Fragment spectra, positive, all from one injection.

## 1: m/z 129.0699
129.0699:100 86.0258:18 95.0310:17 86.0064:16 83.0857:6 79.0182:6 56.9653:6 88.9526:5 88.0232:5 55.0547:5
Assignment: Tentative composition C10H9+. Elutes at 228 s.

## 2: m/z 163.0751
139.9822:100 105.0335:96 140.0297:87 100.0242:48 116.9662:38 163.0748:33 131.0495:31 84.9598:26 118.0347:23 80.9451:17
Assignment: Tentative composition C10H11O2+. Much of the strong signal is not assigned to this ion. Elutes at 235 s.

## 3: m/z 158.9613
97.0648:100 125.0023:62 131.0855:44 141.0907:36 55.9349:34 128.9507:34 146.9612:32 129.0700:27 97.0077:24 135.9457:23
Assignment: Reads as iron adduct ion (FeC3H5NO3+). Elutes at 235 s.

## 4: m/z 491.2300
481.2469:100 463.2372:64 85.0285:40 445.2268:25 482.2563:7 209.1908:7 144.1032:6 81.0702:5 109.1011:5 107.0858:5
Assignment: Tentative composition C26H35O9+. This scan alone may not settle the call. Elutes at 239 s.

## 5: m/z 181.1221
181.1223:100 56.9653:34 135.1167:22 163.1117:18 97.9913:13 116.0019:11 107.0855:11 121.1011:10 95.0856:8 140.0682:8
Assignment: Ion formula C11H17O2+; adduct and structure open. Elutes at 231 s.
Peaks: 181.1223 = C11H17O2+ precursor | 163.1117 = C11H15O+ (H2O lost) | 135.1167 = C10H15+ (CH2O2 lost) | 121.1011 = C9H13+ (C2H4O2 lost) | 107.0855 = C8H11+ (C3H6O2 lost) | 95.0856 = C7H11+ (C4H6O2 lost)

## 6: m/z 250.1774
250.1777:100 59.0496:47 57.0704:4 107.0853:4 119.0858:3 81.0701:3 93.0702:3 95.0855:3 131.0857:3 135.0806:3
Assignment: [M+Na]+ of C13H25NO2; a weak lead is 13-aminotridec-8-enoic acid, NCCCCC=CCCCCCCC(=O)O or something close to it. This ion alone may not settle the call. Elutes at 243 s.
Peaks: 250.1777 = C13H25NNaO2+ precursor | 135.0806 = C9H11O+ | 131.0857 = C10H11+ | 119.0858 = C9H11+ | 107.0853 = C8H11+ | 95.0855 = C7H11+ | 93.0702 = C7H9+ | 81.0701 = C6H9+ | 59.0496 = C3H7O+ | 57.0704 = C4H9+

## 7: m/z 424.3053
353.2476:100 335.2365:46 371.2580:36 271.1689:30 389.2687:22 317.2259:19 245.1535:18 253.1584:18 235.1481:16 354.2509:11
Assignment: Tentatively 7-Ketodeoxycholic acid, CC(CCC(=O)O)C1CCC2C3C(=O)CC4CC(O)CCC4(C)C3CC(O)C12C (C24H38O5, [M+NH4]+). Elutes at 239 s.
Peaks: 389.2687 = C24H37O4+ (H2O + NH3 lost) | 371.2580 = C24H35O3+ (2 H2O + NH3 lost) | 353.2476 = C24H33O2+ (H9NO3 lost) | 335.2365 = C24H31O+ (H11NO4 lost)
Possible structures for C24H38O5 [M+NH4]+ (probability): 7-Ketodeoxycholic acid, CC(CCC(=O)O)C1CCC2C3C(=O)CC4CC(O)CCC4(C)C3CC(O)C12C 0.67 | not listed 0.33

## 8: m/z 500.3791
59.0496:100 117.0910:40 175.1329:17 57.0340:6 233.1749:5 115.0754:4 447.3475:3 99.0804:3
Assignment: [M+NH4]+ of C24H50O9, probably PPG (8), CC(O)COC(C)COC(C)COC(C)COC(C)COC(C)COC(C)COC(C)CO. Class: Organooxygen compounds. Elutes at 231 s.
Peaks: 233.1749 = C12H25O4+ | 175.1329 = C9H19O3+ | 117.0910 = C6H13O2+ | 59.0496 = C3H7O+ | 57.0340 = C3H5O+
Possible structures for C24H50O9 [M+NH4]+ (probability): PPG (8), CC(O)COC(C)COC(C)COC(C)COC(C)COC(C)COC(C)COC(C)CO 0.72 | CC(O)COC(C)COC(C)COC(C)COCC(C)OCC(C)OCC(C)OCC(C)O 0.06 | not listed 0.22

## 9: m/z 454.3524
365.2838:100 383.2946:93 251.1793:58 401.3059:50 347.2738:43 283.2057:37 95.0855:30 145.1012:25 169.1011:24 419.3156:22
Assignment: C26H48NO5+; most likely C26H44O5 as [M+NH4]+. No structure assigned. Elutes at 230 s.
Peaks: 419.3156 = C26H43O4+ (H2O + NH3 lost) | 401.3059 = C26H41O3+ (2 H2O + NH3 lost) | 383.2946 = C26H39O2+ (H9NO3 lost) | 365.2838 = C26H37O+ (H11NO4 lost) | 169.1011 = C13H13+ | 145.1012 = C11H13+ | 95.0855 = C7H11+

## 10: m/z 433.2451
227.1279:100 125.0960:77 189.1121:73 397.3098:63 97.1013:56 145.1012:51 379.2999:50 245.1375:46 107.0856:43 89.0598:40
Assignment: Tentative composition C21H37O9+. Elutes at 242 s.
Peaks: 245.1375 = C12H21O5+ | 227.1279 = C12H19O4+ | 189.1121 = C9H17O4+ | 145.1012 = C11H13+ | 125.0960 = C8H13O+ | 107.0856 = C8H11+ | 97.1013 = C7H13+ | 89.0598 = C4H9O2+

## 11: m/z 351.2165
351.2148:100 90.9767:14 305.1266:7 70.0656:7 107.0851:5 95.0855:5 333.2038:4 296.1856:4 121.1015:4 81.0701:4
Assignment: Fragments with one fitting formula: 121.1015 C9H13+, 107.0851 C8H11+, 95.0855 C7H11+, 81.0701 C6H9+, 70.0656 C4H8N+. Commonly read as 70.0656 (proline immonium), though other structures fit. Formula: undetermined. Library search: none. Elutes at 236 s.

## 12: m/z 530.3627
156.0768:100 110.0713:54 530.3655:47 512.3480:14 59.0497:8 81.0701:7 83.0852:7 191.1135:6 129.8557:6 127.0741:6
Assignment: Fragments with one fitting formula: 156.0768 C6H10N3O2+, 110.0713 C5H8N3+, 83.0852 C6H11+, 81.0701 C6H9+, 59.0497 C3H7O+. Commonly read as 110.0713 (histidine immonium), though other structures fit. Formula: undetermined. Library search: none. Elutes at 231 s.

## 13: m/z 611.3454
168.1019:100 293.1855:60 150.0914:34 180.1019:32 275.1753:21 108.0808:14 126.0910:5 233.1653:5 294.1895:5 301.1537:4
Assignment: Tentative composition C33H47N4O7+. Elutes at 232 s.
Peaks: 301.1537 = C17H21N2O3+ | 293.1855 = C16H25N2O3+ | 275.1753 = C16H23N2O2+ | 233.1653 = C14H21N2O+ | 180.1019 = C10H14NO2+ | 168.1019 = C9H14NO2+ | 150.0914 = C9H12NO+ | 126.0910 = C7H12NO+ | 108.0808 = C7H10N+

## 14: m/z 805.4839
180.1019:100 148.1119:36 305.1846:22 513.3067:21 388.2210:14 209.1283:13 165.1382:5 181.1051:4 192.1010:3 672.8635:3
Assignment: Fragments with one fitting formula: 165.1382 C10H17N2+, 148.1119 C10H14N+. Formula: undetermined. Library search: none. Elutes at 238 s.

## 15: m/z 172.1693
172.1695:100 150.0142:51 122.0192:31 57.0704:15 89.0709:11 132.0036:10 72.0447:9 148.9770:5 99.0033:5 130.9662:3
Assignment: Ion formula C10H22NO+; adduct and structure open. Elutes at 238 s.

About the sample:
Source: Homo sapiens
Mass spectrometer: Q Exactive
Material: feces
Method: C18 positive ESI, Q Exactive
Clinical group: healthy
Extract: ethanol-water (9:1)
Dataset: Amerindians UrbanizationGradient
